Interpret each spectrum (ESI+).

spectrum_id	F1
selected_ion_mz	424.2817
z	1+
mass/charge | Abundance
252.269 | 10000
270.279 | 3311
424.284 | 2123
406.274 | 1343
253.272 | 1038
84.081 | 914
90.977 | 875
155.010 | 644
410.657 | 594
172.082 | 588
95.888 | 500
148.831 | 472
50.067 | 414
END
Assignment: C20H43NO6P+; most likely C20H42NO6P as [M+H]+. No structure assigned. Confidence 0.88. tR 357 s.
Fragment ions: 424.284 C20H43NO6P+ (precursor) | 270.279 C17H36NO+ | 252.269 C17H34N+ | 155.010 C3H8O5P+ | 84.081 C5H10N+

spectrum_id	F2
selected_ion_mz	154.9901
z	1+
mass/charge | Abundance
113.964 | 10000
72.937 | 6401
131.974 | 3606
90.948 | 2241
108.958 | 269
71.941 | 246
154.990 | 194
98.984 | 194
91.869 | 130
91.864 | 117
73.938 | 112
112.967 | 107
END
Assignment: Reads as inorganic or metal-containing ion. Confidence 0.80. tR 358 s.

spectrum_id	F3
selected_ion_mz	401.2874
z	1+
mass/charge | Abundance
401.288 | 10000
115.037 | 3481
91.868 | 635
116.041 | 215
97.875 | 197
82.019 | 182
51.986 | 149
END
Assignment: C20H42NaO6+; most likely C20H42O6 as [M+Na]+. No structure assigned. This scan alone may not settle the call. Confidence 0.80. tR 360 s.
Fragment ions: 401.288 C20H42NaO6+ (precursor) | 115.037 C3H8NaO3+

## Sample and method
Organism listed for the study: Rhinoceros
MS platform: Q Exactive
Run details: method: C18 reverse phase, positive ESI, Q Exactive
Project: SD Zoo - Rhino fecal samples 2019
Tags: Rhino, fecal
